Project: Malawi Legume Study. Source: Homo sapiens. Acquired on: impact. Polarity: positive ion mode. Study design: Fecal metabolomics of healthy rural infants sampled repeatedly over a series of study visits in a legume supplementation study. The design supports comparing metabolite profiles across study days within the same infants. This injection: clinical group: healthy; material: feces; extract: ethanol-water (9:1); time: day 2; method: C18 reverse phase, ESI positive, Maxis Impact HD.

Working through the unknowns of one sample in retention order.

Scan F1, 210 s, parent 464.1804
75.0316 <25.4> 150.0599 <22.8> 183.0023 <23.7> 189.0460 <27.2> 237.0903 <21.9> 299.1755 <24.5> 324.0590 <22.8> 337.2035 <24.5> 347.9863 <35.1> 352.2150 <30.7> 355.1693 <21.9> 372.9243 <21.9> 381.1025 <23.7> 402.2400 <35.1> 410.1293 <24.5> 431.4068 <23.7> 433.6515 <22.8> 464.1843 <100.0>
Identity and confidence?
Tentative composition C23H27N3NaO6+. Another ion of the same compound would help confirm this.

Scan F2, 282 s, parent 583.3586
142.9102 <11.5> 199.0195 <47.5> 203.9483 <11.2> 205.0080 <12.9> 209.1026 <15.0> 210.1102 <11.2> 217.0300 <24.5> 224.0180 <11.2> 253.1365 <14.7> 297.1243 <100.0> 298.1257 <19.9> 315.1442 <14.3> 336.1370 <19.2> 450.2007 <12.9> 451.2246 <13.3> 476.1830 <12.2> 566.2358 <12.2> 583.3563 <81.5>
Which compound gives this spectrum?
Tentative composition C33H52NaO7+. Another ion of the same compound would help confirm this.

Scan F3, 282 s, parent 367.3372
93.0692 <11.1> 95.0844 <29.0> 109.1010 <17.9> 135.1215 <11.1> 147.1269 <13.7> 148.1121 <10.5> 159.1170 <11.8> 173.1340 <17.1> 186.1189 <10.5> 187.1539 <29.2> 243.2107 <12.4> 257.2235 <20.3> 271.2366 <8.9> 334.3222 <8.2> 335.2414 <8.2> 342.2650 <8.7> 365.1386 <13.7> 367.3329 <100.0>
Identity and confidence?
By mass alone: 159.1170 C12H15+, 148.1121 C10H14N+, 109.1010 C8H13+. No formula scored well. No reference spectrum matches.
